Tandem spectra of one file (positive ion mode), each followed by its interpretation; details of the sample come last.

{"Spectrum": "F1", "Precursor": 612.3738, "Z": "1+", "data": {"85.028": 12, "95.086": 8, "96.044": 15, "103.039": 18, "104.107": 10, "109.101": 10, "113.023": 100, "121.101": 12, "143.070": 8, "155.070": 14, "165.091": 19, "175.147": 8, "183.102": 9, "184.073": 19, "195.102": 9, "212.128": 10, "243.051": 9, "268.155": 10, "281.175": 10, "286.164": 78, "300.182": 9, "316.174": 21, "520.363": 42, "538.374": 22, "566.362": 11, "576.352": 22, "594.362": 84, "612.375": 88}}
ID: Ion formula probably C32H54NO10+. This scan alone may not settle the call. RT = 7.4 min.
Peaks:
612.375: precursor
594.362: C32H52NO9+ (loss of H2O)
576.352: C32H50NO8+ (loss of 2 H2O)
520.363: C30H50NO6+ (loss of C2H4O4)
316.174: C15H26NO6+
286.164: C14H24NO5+
281.175: C19H23NO+•
184.073: C9H12O4+•
175.147: C13H19+
165.091: C10H13O2+
155.070: C8H11O3+
143.070: C7H11O3+
121.101: C9H13+
113.023: C5H5O3+
109.101: C8H13+
104.107: C5H14NO+
103.039: C4H7O3+
96.044: C5H6NO+
95.086: C7H11+
85.028: C4H5O2+

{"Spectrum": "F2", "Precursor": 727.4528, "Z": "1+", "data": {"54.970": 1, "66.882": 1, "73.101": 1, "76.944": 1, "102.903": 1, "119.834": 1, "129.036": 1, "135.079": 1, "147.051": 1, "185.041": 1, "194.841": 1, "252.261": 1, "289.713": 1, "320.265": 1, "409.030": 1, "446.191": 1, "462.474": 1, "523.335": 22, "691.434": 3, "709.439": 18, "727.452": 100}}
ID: Neutral losses: H2O to 709.439. No confident formula. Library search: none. RT = 7.5 min

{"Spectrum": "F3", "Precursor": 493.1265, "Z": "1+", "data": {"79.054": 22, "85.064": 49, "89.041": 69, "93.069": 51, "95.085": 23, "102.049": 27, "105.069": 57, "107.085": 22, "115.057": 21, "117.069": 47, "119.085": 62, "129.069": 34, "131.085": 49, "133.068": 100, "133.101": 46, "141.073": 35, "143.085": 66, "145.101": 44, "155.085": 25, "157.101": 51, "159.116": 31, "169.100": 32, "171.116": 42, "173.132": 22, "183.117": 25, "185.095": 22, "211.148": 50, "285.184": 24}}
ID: Low-mass fragments fit 173.132 C13H17+, 171.116 C13H15+, 169.100 C13H13+, 159.116 C12H15+, 157.101 C12H13+, 155.085 C12H11+, 145.101 C11H13+, 143.085 C11H11+, 133.101 C10H13+, 131.085 C10H11+, 129.069 C10H9+, 119.085 C9H11+, 117.069 C9H9+, 107.085 C8H11+, 105.069 C8H9+, 95.085 C7H11+, 93.069 C7H9+, 85.064 C5H9O+, 79.054 C6H7+. Formula candidates: C22H25N2O9S+, score 0.30. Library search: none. RT = 7.5 min

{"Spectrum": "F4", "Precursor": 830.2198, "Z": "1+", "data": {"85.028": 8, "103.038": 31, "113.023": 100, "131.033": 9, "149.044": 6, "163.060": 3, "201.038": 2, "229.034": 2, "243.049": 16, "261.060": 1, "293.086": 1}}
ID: Low-mass fragments fit 149.044 C5H9O5+, 131.033 C5H7O4+, 113.023 C5H5O3+, 103.038 C4H7O3+, 85.028 C4H5O2+. No confident formula. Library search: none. RT = 7.5 min

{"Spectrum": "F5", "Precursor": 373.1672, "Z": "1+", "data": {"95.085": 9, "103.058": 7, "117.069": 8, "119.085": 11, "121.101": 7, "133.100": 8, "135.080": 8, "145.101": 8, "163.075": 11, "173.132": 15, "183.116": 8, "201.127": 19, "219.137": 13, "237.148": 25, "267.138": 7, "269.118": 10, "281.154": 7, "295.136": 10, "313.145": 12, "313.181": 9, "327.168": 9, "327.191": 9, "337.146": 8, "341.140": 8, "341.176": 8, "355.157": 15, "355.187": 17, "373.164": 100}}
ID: Neutral losses: CH4O to 341.140, C2H4O2 to 313.145. Low-mass fragments fit 173.132 C13H17+, 145.101 C11H13+, 135.080 C9H11O+, 133.100 C10H13+, 121.101 C9H13+, 119.085 C9H11+, 117.069 C9H9+, 95.085 C7H11+. No confident formula. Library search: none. RT = 7.5 min

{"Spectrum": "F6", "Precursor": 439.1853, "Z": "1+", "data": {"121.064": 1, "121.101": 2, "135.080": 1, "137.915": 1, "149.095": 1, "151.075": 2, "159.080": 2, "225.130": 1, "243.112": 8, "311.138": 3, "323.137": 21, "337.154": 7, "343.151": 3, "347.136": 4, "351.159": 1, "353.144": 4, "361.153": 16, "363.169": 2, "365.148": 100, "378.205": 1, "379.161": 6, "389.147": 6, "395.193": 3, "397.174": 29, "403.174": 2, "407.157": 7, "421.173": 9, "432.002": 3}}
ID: C24H27N2O6+; most likely C24H26N2O6 as [M+H]+. No structure assigned. RT = 7.5 min.
Peaks:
421.173: C24H25N2O5+ (loss of H2O)
407.157: C23H23N2O5+ (loss of CH4O)
397.174: C22H25N2O5+ (loss of C2H2O)
389.147: C23H21N2O4+ (loss of CH6O2)
365.148: C21H21N2O4+ (loss of C3H6O2)
361.153: C22H21N2O3+ (loss of C2H6O3)
347.136: C21H19N2O3+ (loss of C3H8O3)
337.154: C20H21N2O3+
323.137: C19H19N2O3+
243.112: C14H15N2O2+

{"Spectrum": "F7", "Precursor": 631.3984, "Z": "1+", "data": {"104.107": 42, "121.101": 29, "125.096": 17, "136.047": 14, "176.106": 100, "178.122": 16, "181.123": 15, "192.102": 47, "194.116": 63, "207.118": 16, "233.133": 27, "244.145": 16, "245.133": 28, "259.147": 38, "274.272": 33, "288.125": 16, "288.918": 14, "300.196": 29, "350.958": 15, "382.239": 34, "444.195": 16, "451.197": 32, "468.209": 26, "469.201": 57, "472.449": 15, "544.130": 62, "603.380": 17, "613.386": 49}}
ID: Neutral losses: H2O to 613.386. Low-mass fragments fit 125.096 C8H13O+, 121.101 C9H13+, 104.107 C5H14NO+. No confident formula. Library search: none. RT = 7.6 min

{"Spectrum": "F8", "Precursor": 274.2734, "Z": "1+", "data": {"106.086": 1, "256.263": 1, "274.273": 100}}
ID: Ion formula C16H36NO2+; adduct and structure open. This scan alone may not settle the call. RT = 7.6 min.
Candidates, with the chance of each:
Palmitic acid, CCCCCCCCCCCCCCCC(=O)O as [M+NH4]+ (0.28)
Lauryldiethanolamine, CCCCCCCCCCCCN(CCO)CCO as [M+H]+ (0.03)
something else (0.69)
Peaks:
274.273: precursor
256.263: C16H34NO+ (loss of H2O)
106.086: C4H12NO2+

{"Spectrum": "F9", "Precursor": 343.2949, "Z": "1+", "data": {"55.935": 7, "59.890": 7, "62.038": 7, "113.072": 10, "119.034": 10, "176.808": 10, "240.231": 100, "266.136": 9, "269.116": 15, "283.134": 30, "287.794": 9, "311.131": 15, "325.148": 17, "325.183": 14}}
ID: Ion formula C19H39N2O3+; adduct and structure open. Likely class: Carboxylic acids and derivatives. This scan alone may not settle the call. RT = 7.6 min.
Peaks:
240.231: C15H30NO+

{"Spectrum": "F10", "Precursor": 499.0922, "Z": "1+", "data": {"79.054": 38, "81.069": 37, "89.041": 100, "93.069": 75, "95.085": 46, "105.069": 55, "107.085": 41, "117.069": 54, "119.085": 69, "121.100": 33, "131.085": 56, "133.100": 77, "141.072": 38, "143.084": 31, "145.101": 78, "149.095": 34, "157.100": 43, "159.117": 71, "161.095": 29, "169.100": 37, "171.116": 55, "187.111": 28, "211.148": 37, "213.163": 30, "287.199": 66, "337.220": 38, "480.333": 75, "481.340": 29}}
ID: Low-mass fragments fit 171.116 C13H15+, 169.100 C13H13+, 159.117 C12H15+, 157.100 C12H13+, 149.095 C10H13O+, 145.101 C11H13+, 143.084 C11H11+, 133.100 C10H13+, 131.085 C10H11+, 121.100 C9H13+, 119.085 C9H11+, 117.069 C9H9+, 107.085 C8H11+, 105.069 C8H9+, 95.085 C7H11+, 93.069 C7H9+, 81.069 C6H9+, 79.054 C6H7+. No confident formula. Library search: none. RT = 7.6 min

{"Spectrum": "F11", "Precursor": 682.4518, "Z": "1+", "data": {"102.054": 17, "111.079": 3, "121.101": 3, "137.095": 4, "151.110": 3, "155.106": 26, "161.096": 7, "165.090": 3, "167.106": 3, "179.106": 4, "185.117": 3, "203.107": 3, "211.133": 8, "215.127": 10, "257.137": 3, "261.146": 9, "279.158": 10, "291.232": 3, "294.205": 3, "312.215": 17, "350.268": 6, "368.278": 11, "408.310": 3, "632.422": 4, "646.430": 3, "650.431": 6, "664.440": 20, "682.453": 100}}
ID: Ion formula probably C37H64NO10+. This scan alone may not settle the call. RT = 7.6 min.
Peaks:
682.453: precursor
664.440: C37H62NO9+ (loss of H2O)
646.430: C37H60NO8+ (loss of 2 H2O)
408.310: C24H42NO4+
368.278: C21H38NO4+
350.268: C21H36NO3+
312.215: C17H30NO4+
294.205: C17H28NO3+
279.158: C16H23O4+
257.137: C13H21O5+
215.127: C11H19O4+
211.133: C12H19O3+
185.117: C10H17O3+
179.106: C11H15O2+
167.106: C10H15O2+
165.090: C10H13O2+
161.096: C11H13O+
155.106: C9H15O2+
151.110: C10H15O+
137.095: C9H13O+
121.101: C9H13+
111.079: C7H11O+
102.054: C4H8NO2+

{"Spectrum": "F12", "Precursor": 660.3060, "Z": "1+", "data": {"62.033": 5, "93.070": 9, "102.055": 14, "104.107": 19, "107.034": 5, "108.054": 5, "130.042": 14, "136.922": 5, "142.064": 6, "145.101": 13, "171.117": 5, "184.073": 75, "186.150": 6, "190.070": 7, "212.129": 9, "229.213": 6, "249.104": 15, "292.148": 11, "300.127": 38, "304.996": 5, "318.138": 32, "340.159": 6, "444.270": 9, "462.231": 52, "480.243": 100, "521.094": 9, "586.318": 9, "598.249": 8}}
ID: Neutral losses: C6H12O6 to 480.243. Low-mass fragments fit 171.117 C13H15+, 145.101 C11H13+, 104.107 C5H14NO+, 102.055 C4H8NO2+, 93.070 C7H9+. No confident formula. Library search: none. RT = 7.7 min

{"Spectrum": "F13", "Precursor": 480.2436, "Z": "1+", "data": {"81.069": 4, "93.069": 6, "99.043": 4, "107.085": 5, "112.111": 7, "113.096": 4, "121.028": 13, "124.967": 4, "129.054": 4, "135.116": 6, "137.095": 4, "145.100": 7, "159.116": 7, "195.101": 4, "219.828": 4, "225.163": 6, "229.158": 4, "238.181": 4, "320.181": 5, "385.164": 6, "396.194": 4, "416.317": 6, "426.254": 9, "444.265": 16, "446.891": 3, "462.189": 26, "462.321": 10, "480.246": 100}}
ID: Neutral losses: HCl to 444.265. Low-mass fragments fit 159.116 C12H15+, 137.095 C9H13O+, 135.116 C10H15+, 129.054 C6H9O3+, 113.096 C7H13O+, 107.085 C8H11+, 93.069 C7H9+, 81.069 C6H9+. No confident formula. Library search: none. RT = 7.7 min

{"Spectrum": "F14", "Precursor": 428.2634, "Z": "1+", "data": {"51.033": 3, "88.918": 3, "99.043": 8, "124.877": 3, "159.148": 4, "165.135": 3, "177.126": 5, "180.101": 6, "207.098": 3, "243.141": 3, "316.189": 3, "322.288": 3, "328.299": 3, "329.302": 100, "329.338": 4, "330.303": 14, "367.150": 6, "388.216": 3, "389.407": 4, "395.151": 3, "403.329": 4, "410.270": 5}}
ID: Ion formula probably C22H38NO7+. This scan alone may not settle the call. RT = 7.7 min

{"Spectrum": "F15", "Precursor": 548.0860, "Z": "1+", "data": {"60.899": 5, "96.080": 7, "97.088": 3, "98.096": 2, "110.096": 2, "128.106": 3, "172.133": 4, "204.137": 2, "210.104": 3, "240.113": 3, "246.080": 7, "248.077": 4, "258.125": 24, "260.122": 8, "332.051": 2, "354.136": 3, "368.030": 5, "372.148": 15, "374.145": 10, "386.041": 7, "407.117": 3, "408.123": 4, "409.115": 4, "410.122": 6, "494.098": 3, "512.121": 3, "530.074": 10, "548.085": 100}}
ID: Neutral losses: H2O to 530.074. Low-mass fragments fit 128.106 C7H14NO+, 110.096 C7H12N+, 98.096 C6H12N+, 96.080 C6H10N+. No confident formula. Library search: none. RT = 7.7 min

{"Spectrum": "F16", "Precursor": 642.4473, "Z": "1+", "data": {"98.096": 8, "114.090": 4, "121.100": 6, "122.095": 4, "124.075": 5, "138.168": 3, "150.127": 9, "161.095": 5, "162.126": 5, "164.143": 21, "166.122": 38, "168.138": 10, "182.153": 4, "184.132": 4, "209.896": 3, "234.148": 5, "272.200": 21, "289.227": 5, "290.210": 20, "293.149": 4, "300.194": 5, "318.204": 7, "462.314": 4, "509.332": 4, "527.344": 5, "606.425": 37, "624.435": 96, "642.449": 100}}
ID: Neutral losses: H2O to 624.435, 2 H2O to 606.425. Formula candidates: C37H60N3O6+, score 0.86. Under C37H60N3O6+: fragment formulas: 624.435 C37H58N3O5+, 606.425 C37H56N3O4+, 527.344 C31H47N2O5+, 318.204 C19H28NO3+, 300.194 C19H26NO2+, 293.149 C15H21N2O4+, 290.210 C18H28NO2+, 289.227 C18H29N2O+, 272.200 C18H26NO+, 234.148 C14H20NO2+, 182.153 C11H20NO+, 168.138 C10H18NO+, 166.122 C10H16NO+, 164.143 C11H18N+, 162.126 C11H16N+, 161.095 C11H13O+, 150.127 C10H16N+, 124.075 C7H10NO+, 122.095 C8H12N+, 121.100 C9H13+, 114.090 C6H12NO+, 98.096 C6H12N+. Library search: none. RT = 7.7 min

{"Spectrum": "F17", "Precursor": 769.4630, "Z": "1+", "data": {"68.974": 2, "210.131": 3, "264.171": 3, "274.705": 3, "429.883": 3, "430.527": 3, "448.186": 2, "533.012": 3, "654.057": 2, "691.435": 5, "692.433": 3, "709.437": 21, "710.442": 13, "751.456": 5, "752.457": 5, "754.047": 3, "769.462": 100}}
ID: Ion formula probably C46H66NaO8+. This scan alone may not settle the call. RT = 7.7 min

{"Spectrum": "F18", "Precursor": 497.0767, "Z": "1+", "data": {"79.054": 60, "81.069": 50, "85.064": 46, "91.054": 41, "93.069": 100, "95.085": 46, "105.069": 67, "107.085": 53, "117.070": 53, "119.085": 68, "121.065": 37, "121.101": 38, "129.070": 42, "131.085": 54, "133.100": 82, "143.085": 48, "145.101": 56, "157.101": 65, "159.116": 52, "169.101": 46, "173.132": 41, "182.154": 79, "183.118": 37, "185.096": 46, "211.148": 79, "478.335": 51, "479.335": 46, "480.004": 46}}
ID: Low-mass fragments fit 173.132 C13H17+, 159.116 C12H15+, 157.101 C12H13+, 145.101 C11H13+, 143.085 C11H11+, 133.100 C10H13+, 131.085 C10H11+, 129.070 C10H9+, 121.101 C9H13+, 121.065 C8H9O+, 119.085 C9H11+, 117.070 C9H9+, 107.085 C8H11+, 105.069 C8H9+, 95.085 C7H11+, 93.069 C7H9+, 91.054 C7H7+, 85.064 C5H9O+, 81.069 C6H9+, 79.054 C6H7+. No confident formula. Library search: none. RT = 7.8 min

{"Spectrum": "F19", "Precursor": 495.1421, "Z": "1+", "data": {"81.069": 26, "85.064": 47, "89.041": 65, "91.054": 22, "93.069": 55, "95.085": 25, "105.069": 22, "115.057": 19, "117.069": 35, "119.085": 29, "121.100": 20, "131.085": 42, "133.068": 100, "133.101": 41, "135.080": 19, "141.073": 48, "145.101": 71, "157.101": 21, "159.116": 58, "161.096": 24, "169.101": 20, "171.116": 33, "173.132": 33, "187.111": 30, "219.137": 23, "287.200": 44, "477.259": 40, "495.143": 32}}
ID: Low-mass fragments fit 173.132 C13H17+, 171.116 C13H15+, 169.101 C13H13+, 159.116 C12H15+, 157.101 C12H13+, 145.101 C11H13+, 135.080 C9H11O+, 133.101 C10H13+, 131.085 C10H11+, 121.100 C9H13+, 119.085 C9H11+, 117.069 C9H9+, 105.069 C8H9+, 95.085 C7H11+, 93.069 C7H9+, 91.054 C7H7+, 85.064 C5H9O+, 81.069 C6H9+. Formula candidates: C22H27N2O9S+, score 0.22. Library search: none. RT = 7.8 min

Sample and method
Source given for the study: environmental samples
Instrument: LTQ Orbitrap Elite
Extract: PPL solid-phase extraction
Setting: coastal pier, diel sampling
Material: seawater dissolved organic matter
Method: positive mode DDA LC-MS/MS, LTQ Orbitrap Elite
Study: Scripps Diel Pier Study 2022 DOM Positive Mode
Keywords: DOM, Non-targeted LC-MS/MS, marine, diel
